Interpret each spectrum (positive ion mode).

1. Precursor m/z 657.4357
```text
• m/z 267.1224 intensité 1000 "C14H19O5+"
• m/z 323.1860 intensité 818 "C18H27O5+"
• m/z 415.1726 intensité 351 "C23H27O7+"
• m/z 163.1140 intensité 230 "C11H15O+"
• m/z 268.1267 intensité 214
• m/z 324.1879 intensité 207
• m/z 149.0605 intensité 164 "C9H9O2+"
• m/z 219.1748 intensité 158 "C15H23O+"
• m/z 471.2379 intensité 155 "C27H35O7+ loss of C12H26O"
• m/z 527.3002 intensité 142 "C31H43O7+ loss of C8H18O"
• m/z 433.1821 intensité 85 "C23H29O8+"
• m/z 416.1783 intensité 85
• m/z 107.0528 intensité 81
• m/z 259.1714 intensité 71 "C17H23O2+"
```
[M+H]+ of C39H60O8; best candidate, uncertain: CC(C)(C)c1cc(CCC(=O)OCC(CO)(CO)COC(=O)CCc2cc(C(C)(C)C)c(O)c(C(C)(C)C)c2)cc(C(C)(C)C)c1O. Likely class: Benzene and substituted derivatives. Observed at 7.4 min.
Chance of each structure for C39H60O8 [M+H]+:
  CC(C)(C)c1cc(CCC(=O)OCC(CO)(CO)COC(=O)CCc2cc(C(C)(C)C)c(O)c(C(C)(C)C)c2)cc(C(C)(C)C)c1O: 63%
  CC(C)(C)c1cc(CCC(=O)OCC(C)(COC(=O)CCc2cc(C(C)(C)C)c(O)c(C(C)(C)C)c2)C(O)O)cc(C(C)(C)C)c1O: 7%
  not listed: 30%

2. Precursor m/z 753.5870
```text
• m/z 184.0749 intensité 1000
• m/z 570.5204 intensité 776
• m/z 694.5139 intensité 502 "C38H74NNaO6P+ loss of C3H9N"
• m/z 146.9828 intensité 404
• m/z 571.5251 intensité 286
• m/z 695.5210 intensité 237
• m/z 753.5897 intensité 194 "C41H83N2NaO6P+ (precursor)"
• m/z 572.5289 intensité 101
• m/z 469.2659 intensité 88 "C23H43NaO6P+"
• m/z 569.4490 intensité 87
• m/z 696.5165 intensité 47
• m/z 697.4774 intensité 45
• m/z 551.5027 intensité 44
• m/z 693.4569 intensité 42
```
Best ion formula, uncertain: C41H83N2NaO6P+. Likely class: Sphingolipids. Observed at 7.6 min.

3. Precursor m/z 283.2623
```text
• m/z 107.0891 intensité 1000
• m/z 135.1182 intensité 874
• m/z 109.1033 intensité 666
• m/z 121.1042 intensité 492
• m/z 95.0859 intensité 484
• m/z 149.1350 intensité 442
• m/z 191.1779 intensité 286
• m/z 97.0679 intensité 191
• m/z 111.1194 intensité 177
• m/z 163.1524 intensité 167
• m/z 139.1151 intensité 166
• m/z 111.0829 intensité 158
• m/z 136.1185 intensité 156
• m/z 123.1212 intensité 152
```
The ion is C18H35O2+. This scan alone may not settle the call. Much of the strong signal is not assigned to this ion. Observed at 7.6 min.

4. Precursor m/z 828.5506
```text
• m/z 184.0753 intensité 1000
• m/z 146.9837 intensité 480 "C4H4O4P+"
• m/z 645.4804 intensité 431
• m/z 769.4757 intensité 281 "C45H70O8P+ loss of C3H9N"
• m/z 828.5489 intensité 198 "C48H79NO8P+ (precursor)"
• m/z 646.4873 intensité 165
• m/z 647.4902 intensité 123
• m/z 770.4669 intensité 89
• m/z 649.5228 intensité 87
• m/z 623.5030 intensité 79
• m/z 339.2899 intensité 62 "C21H39O3+"
• m/z 447.2801 intensité 59
• m/z 185.0779 intensité 56
• m/z 624.5052 intensité 56
```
Tentatively the lipid PC 40:9 (C48H78NO8P, [M+H]+). Observed at 7.6 min.

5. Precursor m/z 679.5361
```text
• m/z 538.5164 intensité 1000
• m/z 539.5197 intensité 330
• m/z 312.2859 intensité 192
• m/z 520.5072 intensité 97
• m/z 540.5251 intensité 66
• m/z 294.2790 intensité 55 "C19H36NO+"
• m/z 313.2898 intensité 47
• m/z 521.5071 intensité 31
• m/z 252.2681 intensité 31
```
Likely formula C36H75N2O7P ([M+H]+, ion C36H76N2O7P+). Likely class: Organic phosphoric acids and derivatives. This scan alone may not settle the call. Observed at 7.9 min.

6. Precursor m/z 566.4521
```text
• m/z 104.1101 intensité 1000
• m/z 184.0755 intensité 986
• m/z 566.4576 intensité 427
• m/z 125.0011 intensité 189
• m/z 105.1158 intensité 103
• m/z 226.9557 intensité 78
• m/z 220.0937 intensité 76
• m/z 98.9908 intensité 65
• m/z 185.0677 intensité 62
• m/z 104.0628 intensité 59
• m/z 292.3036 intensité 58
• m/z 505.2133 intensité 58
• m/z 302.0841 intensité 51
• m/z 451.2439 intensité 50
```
The ion is C30H65NO6P+. Observed at 7.9 min.

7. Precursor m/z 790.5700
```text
• m/z 731.4977 intensité 1000 "C41H73NaO7P+ loss of C3H9N"
• m/z 184.0752 intensité 875
• m/z 146.9838 intensité 503
• m/z 732.5034 intensité 468
• m/z 607.5048 intensité 412
• m/z 790.5726 intensité 405 "C44H82NNaO7P+ (precursor)"
• m/z 585.5217 intensité 199
• m/z 608.5065 intensité 148
• m/z 733.5065 intensité 137
• m/z 586.5226 intensité 98
• m/z 185.0766 intensité 74
• m/z 609.5146 intensité 41
• m/z 734.5073 intensité 33
• m/z 611.5151 intensité 33
```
Tentatively the lipid PC O-36:4 (C44H82NO7P, [M+Na]+). Observed at 8.0 min.

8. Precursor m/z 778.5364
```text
• m/z 184.0748 intensité 1000
• m/z 146.9840 intensité 948
• m/z 595.4683 intensité 629
• m/z 719.4645 intensité 358 "C39H69NaO8P+ loss of C3H9N"
• m/z 778.5344 intensité 305 "C42H78NNaO8P+ (precursor)"
• m/z 596.4731 intensité 290
• m/z 573.4851 intensité 221
• m/z 597.4810 intensité 186
• m/z 720.4660 intensité 156
• m/z 721.4758 intensité 101 "C39H71NaO8P+ loss of C3H7N"
• m/z 431.2754 intensité 100
• m/z 574.4891 intensité 100
• m/z 599.5016 intensité 71
• m/z 575.5049 intensité 70
```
Best ion formula, uncertain: C42H78NNaO8P+. Likely class: Glycerophospholipids. Observed at 8.0 min.

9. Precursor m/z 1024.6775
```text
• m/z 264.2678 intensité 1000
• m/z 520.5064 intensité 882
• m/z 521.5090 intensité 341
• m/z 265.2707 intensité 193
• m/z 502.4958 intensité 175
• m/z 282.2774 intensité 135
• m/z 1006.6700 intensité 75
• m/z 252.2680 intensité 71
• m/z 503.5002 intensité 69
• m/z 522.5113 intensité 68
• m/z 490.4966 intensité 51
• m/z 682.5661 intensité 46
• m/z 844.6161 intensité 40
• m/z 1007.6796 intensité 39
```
Likely formula C52H97NO18 ([M+H]+, ion C52H98NO18+). Much of the strong signal is not assigned to this ion. Observed at 8.1 min.

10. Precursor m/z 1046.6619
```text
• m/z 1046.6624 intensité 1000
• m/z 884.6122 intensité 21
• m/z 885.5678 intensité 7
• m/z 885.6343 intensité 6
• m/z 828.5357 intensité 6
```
Tentatively iGb3Cer d18:1/16:0, CCCCCCCCCCCCCC=CC(O)C(COC1OC(CO)C(OC2OC(CO)C(O)C(OC3OC(CO)C(O)C(O)C3O)C2O)C(O)C1O)NC(=O)CCCCCCCCCCCCCCC or a related isomer (C52H97NO18, [M+Na]+). Observed at 8.1 min.
Chance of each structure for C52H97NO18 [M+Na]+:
  CCCCCCCCCCCCCC=CC(O)C(COC1OC(CO)C(OC2OC(CO)C(OC3OC(CO)C(O)C(O)C3O)C(O)C2O)C(O)C1O)NC(=O)CCCCCCCCCCCCCCC: 30%
  iGb3Cer d18:1/16:0, CCCCCCCCCCCCCC=CC(O)C(COC1OC(CO)C(OC2OC(CO)C(O)C(OC3OC(CO)C(O)C(O)C3O)C2O)C(O)C1O)NC(=O)CCCCCCCCCCCCCCC: 9%
  iGb3Cer d18:0/16:1, CCCCCCC=CCCCCCCCC(=O)NC(COC1OC(CO)C(OC2OC(CO)C(O)C(OC3OC(CO)C(O)C(O)C3O)C2O)C(O)C1O)C(O)CCCCCCCCCCCCCCC: 9%
  CCCCCCCCCCCCCC=CC(O)C(COC1OC(COC2OC(COC3OC(CO)C(O)C(O)C3O)C(O)C(O)C2O)C(O)C(O)C1O)NC(=O)CCCCCCCCCCCCCCC: 4%
  not listed: 48%

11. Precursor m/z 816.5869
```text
• m/z 184.0743 intensité 1000
• m/z 146.9838 intensité 349 "C4H4O4P+"
• m/z 757.5043 intensité 201
• m/z 759.5232 intensité 186
• m/z 816.5844 intensité 120 "C48H83NO7P+ (precursor)"
• m/z 758.5257 intensité 101
• m/z 633.5171 intensité 99
• m/z 760.5196 intensité 66
• m/z 635.5046 intensité 61
• m/z 634.5058 intensité 61
• m/z 185.0754 intensité 53
• m/z 97.1077 intensité 44
• m/z 759.4356 intensité 41
• m/z 124.9972 intensité 40
```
Best ion formula, uncertain: C48H83NO7P+. This ion alone may not settle the call. Observed at 8.1 min.

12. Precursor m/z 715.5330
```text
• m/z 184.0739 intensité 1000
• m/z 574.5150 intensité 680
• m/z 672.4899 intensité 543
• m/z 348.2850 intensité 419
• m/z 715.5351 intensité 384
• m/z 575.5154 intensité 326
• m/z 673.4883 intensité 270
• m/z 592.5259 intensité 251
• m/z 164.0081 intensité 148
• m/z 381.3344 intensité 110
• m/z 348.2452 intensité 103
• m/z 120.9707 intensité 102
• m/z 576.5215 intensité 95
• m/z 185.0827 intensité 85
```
Precursor loses C3H6 to 673.4883, C2H8NO4P to 574.5150. Formula: undetermined. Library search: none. Observed at 8.3 min.

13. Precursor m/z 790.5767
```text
• m/z 184.0745 intensité 1000
• m/z 731.4977 intensité 122 "C41H73NaO7P+ loss of C3H9N"
• m/z 146.9829 intensité 108
• m/z 732.5132 intensité 56
• m/z 185.0777 intensité 53
• m/z 607.5074 intensité 48
• m/z 790.5865 intensité 47
• m/z 585.5204 intensité 34
```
Best ion formula, uncertain: C44H82NNaO7P+. Likely class: Glycerophospholipids. Observed at 8.5 min.

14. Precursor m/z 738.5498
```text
• m/z 738.5538 intensité 1000 "C42H77NO7P+ (precursor)"
• m/z 184.0766 intensité 404 "C12H10NO+"
• m/z 185.0829 intensité 64
• m/z 558.4913 intensité 63 "C36H64NO3+ loss of C6H13O4P"
• m/z 682.4893 intensité 46 "C38H69NO7P+ loss of C4H8"
• m/z 186.0736 intensité 40
• m/z 307.3018 intensité 37 "C21H39O+"
• m/z 184.0447 intensité 36
• m/z 184.8755 intensité 34
• m/z 146.9838 intensité 29 "C4H4O4P+"
• m/z 167.0238 intensité 29
• m/z 185.0409 intensité 27
• m/z 736.5023 intensité 26
• m/z 683.5212 intensité 26
```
Tentatively the lipid PC O-34:5 (C42H76NO7P, [M+H]+). This scan alone may not settle the call. Observed at 8.5 min.

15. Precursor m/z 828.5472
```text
• m/z 184.0743 intensité 1000
• m/z 645.4865 intensité 234
• m/z 146.9823 intensité 221 "C2H5NaO4P+"
• m/z 646.4904 intensité 103
• m/z 769.4700 intensité 85
• m/z 828.5448 intensité 82 "C46H80NNaO8P+ (precursor)"
• m/z 647.4998 intensité 74
• m/z 770.4799 intensité 70 "C42H70NNaO8P+ loss of C4H10"
• m/z 623.5040 intensité 61
• m/z 185.0785 intensité 37
• m/z 771.4830 intensité 30
```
Best ion formula, uncertain: C46H80NNaO8P+. Likely class: Glycerophospholipids. Observed at 8.6 min.

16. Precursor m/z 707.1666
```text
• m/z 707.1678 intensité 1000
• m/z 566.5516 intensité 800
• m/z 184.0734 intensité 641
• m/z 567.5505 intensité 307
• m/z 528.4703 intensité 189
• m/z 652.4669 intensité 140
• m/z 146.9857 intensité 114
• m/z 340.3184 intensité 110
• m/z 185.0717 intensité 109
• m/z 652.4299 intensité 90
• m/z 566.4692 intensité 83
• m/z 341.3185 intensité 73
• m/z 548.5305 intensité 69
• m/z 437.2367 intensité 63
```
Likely siloxane background ion. This scan alone may not settle the call. Observed at 8.6 min.

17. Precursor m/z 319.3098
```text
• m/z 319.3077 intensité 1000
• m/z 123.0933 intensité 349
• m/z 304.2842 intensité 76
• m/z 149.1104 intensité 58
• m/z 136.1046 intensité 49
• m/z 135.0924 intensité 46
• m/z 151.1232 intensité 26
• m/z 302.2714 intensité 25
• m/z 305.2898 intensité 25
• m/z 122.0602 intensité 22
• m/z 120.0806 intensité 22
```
Small ions: 123.0933 C7H11N2+. Formula candidates: C21H39N2+ (55% of fragment height). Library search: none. Observed at 8.6 min.

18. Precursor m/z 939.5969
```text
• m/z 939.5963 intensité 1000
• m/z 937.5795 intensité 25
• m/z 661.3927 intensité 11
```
Best ion formula, uncertain: C51H88O13P+. This scan alone may not settle the call. Observed at 8.6 min.

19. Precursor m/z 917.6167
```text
• m/z 415.1742 intensité 1000
• m/z 527.2997 intensité 933 "C31H43O7+"
• m/z 471.2359 intensité 918
• m/z 528.3032 intensité 394
• m/z 259.1695 intensité 339 "C17H23O2+"
• m/z 472.2362 intensité 277
• m/z 581.2402 intensité 274 "C32H37O10+"
• m/z 563.2314 intensité 241 "C32H35O9+"
• m/z 416.1724 intensité 212
• m/z 731.4100 intensité 201 "C44H59O9+ loss of C12H26O"
• m/z 619.2969 intensité 175 "C36H43O9+"
• m/z 637.2999 intensité 146 "C36H45O10+"
• m/z 564.2326 intensité 136
• m/z 675.3609 intensité 131 "C40H51O9+"
```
[M+H]+ of C56H84O10; best candidate, uncertain: CC(C)(C)c1cc(CCC(=O)OCC(CO)(COC(=O)CCc2cc(C(C)(C)C)c(O)c(C(C)(C)C)c2)COC(=O)CCc2cc(C(C)(C)C)c(O)c(C(C)(C)C)c2)cc(C(C)(C)C)c1O. This scan alone may not settle the call. Observed at 8.6 min.
Chance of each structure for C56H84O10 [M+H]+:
  CC(C)(C)c1cc(CCC(=O)OCC(CO)(COC(=O)CCc2cc(C(C)(C)C)c(O)c(C(C)(C)C)c2)COC(=O)CCc2cc(C(C)(C)C)c(O)c(C(C)(C)C)c2)cc(C(C)(C)C)c1O: 67%
  not listed: 33%

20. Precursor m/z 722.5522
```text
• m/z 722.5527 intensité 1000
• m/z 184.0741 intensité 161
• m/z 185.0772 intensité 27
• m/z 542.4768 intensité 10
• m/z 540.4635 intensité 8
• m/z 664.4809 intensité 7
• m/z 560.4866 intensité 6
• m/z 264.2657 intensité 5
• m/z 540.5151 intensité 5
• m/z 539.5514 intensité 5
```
Formula candidates: C40H77NNaO8+ (100% of fragment height). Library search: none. Observed at 8.6 min.

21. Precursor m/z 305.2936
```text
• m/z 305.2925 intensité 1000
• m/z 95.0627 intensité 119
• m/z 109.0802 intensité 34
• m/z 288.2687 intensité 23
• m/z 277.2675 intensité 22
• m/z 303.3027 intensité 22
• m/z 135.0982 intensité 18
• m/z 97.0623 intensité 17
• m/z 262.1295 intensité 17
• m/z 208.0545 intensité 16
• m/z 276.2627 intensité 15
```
Best ion formula, uncertain: C20H37N2+. This scan alone may not settle the call. Observed at 8.6 min.

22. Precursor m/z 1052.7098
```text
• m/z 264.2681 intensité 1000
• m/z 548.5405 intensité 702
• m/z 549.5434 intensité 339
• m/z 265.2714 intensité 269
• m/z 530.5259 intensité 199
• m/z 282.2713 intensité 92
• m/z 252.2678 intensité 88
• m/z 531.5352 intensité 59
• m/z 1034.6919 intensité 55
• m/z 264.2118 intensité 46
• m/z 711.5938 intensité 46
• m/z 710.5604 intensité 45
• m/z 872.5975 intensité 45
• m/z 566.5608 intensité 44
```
Likely formula C54H101NO18 ([M+H]+, ion C54H102NO18+). Much of the strong signal is not assigned to this ion. Observed at 8.7 min.

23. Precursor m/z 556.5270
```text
• m/z 538.5185 intensité 1000 "C34H68NO3+ loss of H2O"
• m/z 270.2770 intensité 699 "C17H36NO+"
• m/z 252.2704 intensité 359 "C17H34N+"
• m/z 539.5228 intensité 315
• m/z 556.5341 intensité 263 "C34H70NO4+ (precursor)"
• m/z 520.5073 intensité 225 "C34H66NO2+ loss of 2 H2O"
• m/z 313.1850 intensité 168
• m/z 268.2556 intensité 162
• m/z 521.5118 intensité 161
• m/z 540.5295 intensité 112
• m/z 312.2848 intensité 93
• m/z 271.2859 intensité 91
• m/z 264.2695 intensité 86 "C18H34N+"
• m/z 251.2312 intensité 85
```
Likely formula C34H69NO4 ([M+H]+, ion C34H70NO4+). Likely class: Sphingolipids. Observed at 8.9 min.

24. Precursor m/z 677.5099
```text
• m/z 677.5059 intensité 1000 "C37H70N2NaO7+ (precursor)"
• m/z 590.4790 intensité 239
• m/z 435.2741 intensité 196 "C23H40NaO6+"
• m/z 200.9526 intensité 172
• m/z 591.4829 intensité 90
• m/z 128.0330 intensité 73
• m/z 590.4247 intensité 69
• m/z 659.4951 intensité 69 "C37H68N2NaO6+ loss of H2O"
• m/z 348.2502 intensité 61 "C19H35NNaO3+"
• m/z 436.2854 intensité 54
• m/z 675.4365 intensité 48
• m/z 184.0732 intensité 41
• m/z 417.2570 intensité 41
• m/z 572.4614 intensité 38 "C34H63NNaO4+ loss of C3H7NO3"
```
Likely formula C37H70N2O7 ([M+Na]+, ion C37H70N2NaO7+). Likely class: Carboxylic acids and derivatives. This scan alone may not settle the call. Observed at 9.0 min.
Chance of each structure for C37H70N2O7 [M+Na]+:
  CC(C)CCCCCCCCCCCC(=O)OC(CCCCCCCCCCCC(C)C)CC(=O)NCC(=O)NC(CO)C(=O)O: 39%
  NAGlySer 15:0/17:0, CCCCCCCCCCCCCCC(=O)OC(CCCCCCCC)CCCCCCCC(=O)NCC(=O)NC(CO)C(=O)O: 6%
  CCCC(C)CCCCCCCCCC(CC(=O)NCC(=O)NC(CO)C(=O)O)OC(=O)CCCCCCCCCCCC(C)C: 4%
  not listed: 51%

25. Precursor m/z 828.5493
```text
• m/z 184.0737 intensité 1000 "C5H15NO4P+"
• m/z 146.9895 intensité 295
• m/z 646.4686 intensité 171
• m/z 226.9524 intensité 165
• m/z 645.4945 intensité 140
• m/z 649.5140 intensité 130
• m/z 216.9149 intensité 103
• m/z 769.4920 intensité 92 "C45H70O8P+ loss of C3H9N"
• m/z 647.4862 intensité 78
• m/z 645.4512 intensité 72
• m/z 206.8976 intensité 68
• m/z 647.4190 intensité 68
• m/z 769.4680 intensité 67
• m/z 200.9499 intensité 67
```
Likely formula C48H78NO8P ([M+H]+, ion C48H79NO8P+). Likely class: Glycerophospholipids. Observed at 9.1 min.

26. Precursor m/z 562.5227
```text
• m/z 264.2679 intensité 1000 "C18H34N+"
• m/z 265.2726 intensité 269
• m/z 282.2806 intensité 153 "C18H36NO+"
• m/z 252.2671 intensité 147 "C17H34N+"
• m/z 262.2513 intensité 46 "C18H32N+"
• m/z 283.2756 intensité 43
• m/z 265.2350 intensité 36
• m/z 184.8872 intensité 33
• m/z 226.9512 intensité 33
• m/z 559.5129 intensité 31
• m/z 494.2911 intensité 30
```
Tentatively the lipid Cer 36:3;O2 (C36H67NO3, [M+H]+). Observed at 9.1 min.

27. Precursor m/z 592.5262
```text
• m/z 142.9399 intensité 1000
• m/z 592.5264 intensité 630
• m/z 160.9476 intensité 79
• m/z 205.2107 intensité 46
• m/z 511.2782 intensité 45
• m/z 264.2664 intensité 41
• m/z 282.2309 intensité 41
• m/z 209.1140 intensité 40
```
Best ion formula, uncertain: C37H70NO4+. This scan alone may not settle the call. Much of the strong signal is not assigned to this ion. Observed at 9.2 min.

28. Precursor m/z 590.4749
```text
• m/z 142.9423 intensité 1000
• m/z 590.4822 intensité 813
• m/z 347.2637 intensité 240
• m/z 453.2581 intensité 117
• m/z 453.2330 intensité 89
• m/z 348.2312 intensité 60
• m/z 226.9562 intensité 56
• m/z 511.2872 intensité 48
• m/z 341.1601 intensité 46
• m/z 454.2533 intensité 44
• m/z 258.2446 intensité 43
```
The ion is C34H65NNaO5+. This scan alone may not settle the call. Observed at 9.3 min.

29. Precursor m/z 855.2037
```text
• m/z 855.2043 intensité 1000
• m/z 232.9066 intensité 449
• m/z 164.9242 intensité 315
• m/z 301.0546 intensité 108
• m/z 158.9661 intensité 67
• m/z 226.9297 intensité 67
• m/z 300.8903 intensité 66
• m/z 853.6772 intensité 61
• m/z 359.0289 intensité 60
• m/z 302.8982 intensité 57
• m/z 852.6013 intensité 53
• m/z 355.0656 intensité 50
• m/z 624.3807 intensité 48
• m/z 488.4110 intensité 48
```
Best ion formula, uncertain: C42H40NaO18+. This scan alone may not settle the call. Observed at 9.3 min.

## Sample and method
Source given for the study: animalia
Acquired on: maXis
Preparation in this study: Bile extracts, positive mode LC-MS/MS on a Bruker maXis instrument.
Method: positive mode LC-MS/MS, maXis
Material: bile
Project: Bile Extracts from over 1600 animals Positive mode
